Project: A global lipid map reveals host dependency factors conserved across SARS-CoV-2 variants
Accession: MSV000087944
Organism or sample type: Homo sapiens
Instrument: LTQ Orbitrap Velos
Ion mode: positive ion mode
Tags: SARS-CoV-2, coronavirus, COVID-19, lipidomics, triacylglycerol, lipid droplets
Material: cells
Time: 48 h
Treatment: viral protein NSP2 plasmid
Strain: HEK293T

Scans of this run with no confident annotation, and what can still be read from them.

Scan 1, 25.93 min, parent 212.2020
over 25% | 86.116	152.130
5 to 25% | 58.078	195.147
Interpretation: Best ion formula, uncertain: C13H26NO+. Some main peaks are unassigned, so the spectrum may be mixed.

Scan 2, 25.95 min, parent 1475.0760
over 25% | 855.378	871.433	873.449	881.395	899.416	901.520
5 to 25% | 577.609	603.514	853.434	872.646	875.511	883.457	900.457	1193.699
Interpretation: Best ion formula, uncertain: C81H154NO17P2+. This scan alone may not settle the call. Some main peaks are unassigned, so the spectrum may be mixed.

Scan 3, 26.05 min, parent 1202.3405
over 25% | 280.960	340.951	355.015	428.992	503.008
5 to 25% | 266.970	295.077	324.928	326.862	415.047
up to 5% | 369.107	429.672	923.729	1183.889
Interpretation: Reads as siloxane background ion. This scan alone may not settle the call.

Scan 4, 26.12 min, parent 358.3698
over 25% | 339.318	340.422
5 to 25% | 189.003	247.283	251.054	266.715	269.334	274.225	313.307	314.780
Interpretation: Best ion formula, uncertain: C22H48NO2+. Some main peaks are unassigned, so the spectrum may be mixed.

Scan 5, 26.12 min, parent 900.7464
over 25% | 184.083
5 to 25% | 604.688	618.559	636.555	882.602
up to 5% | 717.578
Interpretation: Ion formula C52H103NO8P+; adduct and structure open. This scan alone may not settle the call.

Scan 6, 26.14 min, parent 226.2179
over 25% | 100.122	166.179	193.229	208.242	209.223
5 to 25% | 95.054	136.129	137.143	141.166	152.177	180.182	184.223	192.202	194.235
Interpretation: Best ion formula, uncertain: C14H28NO+. This scan alone may not settle the call. Some main peaks are unassigned, so the spectrum may be mixed.

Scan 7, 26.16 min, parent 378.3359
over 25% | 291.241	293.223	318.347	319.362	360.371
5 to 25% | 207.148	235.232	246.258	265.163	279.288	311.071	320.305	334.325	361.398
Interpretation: Ion formula C22H45NNaO2+; adduct and structure open. This ion alone may not settle the call. Some main peaks are unassigned, so the spectrum may be mixed.

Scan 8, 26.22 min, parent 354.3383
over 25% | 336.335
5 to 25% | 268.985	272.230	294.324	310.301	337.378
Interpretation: Best ion formula, uncertain: C22H44NO2+. Some main peaks are unassigned, so the spectrum may be mixed.

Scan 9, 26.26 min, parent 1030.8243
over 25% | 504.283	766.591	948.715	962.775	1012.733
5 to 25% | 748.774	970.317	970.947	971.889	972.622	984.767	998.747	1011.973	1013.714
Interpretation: Best ion formula, uncertain: C62H113NO8P+.

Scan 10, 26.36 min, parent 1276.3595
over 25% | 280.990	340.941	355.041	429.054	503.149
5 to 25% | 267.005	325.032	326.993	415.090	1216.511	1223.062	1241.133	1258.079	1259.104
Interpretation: Reads as siloxane background ion. This scan alone may not settle the call.

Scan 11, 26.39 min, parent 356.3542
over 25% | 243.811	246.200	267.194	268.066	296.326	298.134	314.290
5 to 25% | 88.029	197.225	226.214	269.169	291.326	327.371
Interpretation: Ion formula C22H46NO2+; adduct and structure open.

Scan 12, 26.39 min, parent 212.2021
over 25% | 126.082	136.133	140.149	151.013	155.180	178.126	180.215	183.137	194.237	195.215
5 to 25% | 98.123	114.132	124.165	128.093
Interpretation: Best ion formula, uncertain: C13H26NO+. Some main peaks are unassigned, so the spectrum may be mixed.

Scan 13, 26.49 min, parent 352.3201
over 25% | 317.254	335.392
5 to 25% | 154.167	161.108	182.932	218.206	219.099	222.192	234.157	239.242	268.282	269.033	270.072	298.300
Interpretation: Best ion formula, uncertain: C20H43NNaO2+. This ion alone may not settle the call. Some main peaks are unassigned, so the spectrum may be mixed.

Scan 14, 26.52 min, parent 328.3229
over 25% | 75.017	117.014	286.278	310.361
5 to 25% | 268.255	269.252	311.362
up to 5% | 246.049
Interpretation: Best ion formula, uncertain: C20H42NO2+. Some main peaks are unassigned, so the spectrum may be mixed.

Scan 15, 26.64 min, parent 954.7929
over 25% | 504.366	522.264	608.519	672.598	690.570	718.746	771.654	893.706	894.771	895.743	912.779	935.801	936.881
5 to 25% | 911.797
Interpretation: Best ion formula, uncertain: C56H109NO8P+. This ion alone may not settle the call.

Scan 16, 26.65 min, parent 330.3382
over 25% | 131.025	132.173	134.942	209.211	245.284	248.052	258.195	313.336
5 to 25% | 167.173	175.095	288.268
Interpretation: Best ion formula, uncertain: C20H44NO2+. Some main peaks are unassigned, so the spectrum may be mixed.

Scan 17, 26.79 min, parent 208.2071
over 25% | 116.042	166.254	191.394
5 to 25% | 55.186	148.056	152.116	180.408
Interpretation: Ion formula C14H26N+; adduct and structure open. Some main peaks are unassigned, so the spectrum may be mixed.

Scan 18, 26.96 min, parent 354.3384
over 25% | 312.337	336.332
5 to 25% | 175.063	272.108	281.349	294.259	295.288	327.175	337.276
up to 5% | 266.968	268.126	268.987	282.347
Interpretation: Best ion formula, uncertain: C22H44NO2+.

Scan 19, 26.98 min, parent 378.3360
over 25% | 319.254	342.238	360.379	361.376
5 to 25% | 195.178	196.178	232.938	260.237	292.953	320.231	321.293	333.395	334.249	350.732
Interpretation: Ion formula C22H45NNaO2+; adduct and structure open. This ion alone may not settle the call. Some main peaks are unassigned, so the spectrum may be mixed.

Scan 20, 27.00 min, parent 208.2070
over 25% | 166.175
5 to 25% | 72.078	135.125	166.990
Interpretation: Best ion formula, uncertain: C14H26N+. Some main peaks are unassigned, so the spectrum may be mixed.

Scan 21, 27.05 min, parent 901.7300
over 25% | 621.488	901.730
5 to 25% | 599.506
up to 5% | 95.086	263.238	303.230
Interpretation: Best ion formula, uncertain: C57H98NaO6+.
Assigned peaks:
- m/z 901.730 precursor
- m/z 621.488 C39H66NaO4+
- m/z 599.506 C39H67O4+
- m/z 303.230 C18H32NaO2+
- m/z 263.238 C18H31O+
- m/z 95.086 C7H11+

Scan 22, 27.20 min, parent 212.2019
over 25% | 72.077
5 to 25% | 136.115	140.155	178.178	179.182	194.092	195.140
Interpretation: Best ion formula, uncertain: C13H26NO+. Some main peaks are unassigned, so the spectrum may be mixed.

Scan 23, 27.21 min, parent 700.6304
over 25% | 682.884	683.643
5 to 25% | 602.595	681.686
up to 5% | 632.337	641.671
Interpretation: Best ion formula, uncertain: C42H86NO4S+. This scan alone may not settle the call. Some main peaks are unassigned, so the spectrum may be mixed.

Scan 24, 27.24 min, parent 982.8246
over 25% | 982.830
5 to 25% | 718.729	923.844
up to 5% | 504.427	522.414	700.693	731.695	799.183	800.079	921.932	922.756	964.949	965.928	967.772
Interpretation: Ion formula C58H113NO8P+; adduct and structure open. This ion alone may not settle the call.

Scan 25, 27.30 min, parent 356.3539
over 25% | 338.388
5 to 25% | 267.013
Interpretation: Best ion formula, uncertain: C22H46NO2+. Some main peaks are unassigned, so the spectrum may be mixed.

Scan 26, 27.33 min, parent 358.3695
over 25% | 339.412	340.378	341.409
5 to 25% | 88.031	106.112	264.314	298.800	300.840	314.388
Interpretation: Best ion formula, uncertain: C22H48NO2+.

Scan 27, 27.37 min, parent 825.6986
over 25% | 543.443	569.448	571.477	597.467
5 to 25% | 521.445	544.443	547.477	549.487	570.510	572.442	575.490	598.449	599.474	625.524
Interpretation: Best ion formula, uncertain: C51H94NaO6+.
Assigned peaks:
- m/z 571.477 C37H63O4+
- m/z 549.487 C33H66NaO4+
- m/z 547.477 C35H63O4+

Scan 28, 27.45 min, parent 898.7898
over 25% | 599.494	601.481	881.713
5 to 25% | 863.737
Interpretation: Best ion formula, uncertain: C57H104NO6+. This scan alone may not settle the call. Some main peaks are unassigned, so the spectrum may be mixed.

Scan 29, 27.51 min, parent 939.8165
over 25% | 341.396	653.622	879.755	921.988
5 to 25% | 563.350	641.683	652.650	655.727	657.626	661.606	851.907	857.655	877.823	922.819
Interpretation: Best ion formula, uncertain: C59H107N2O6+. This ion alone may not settle the call.
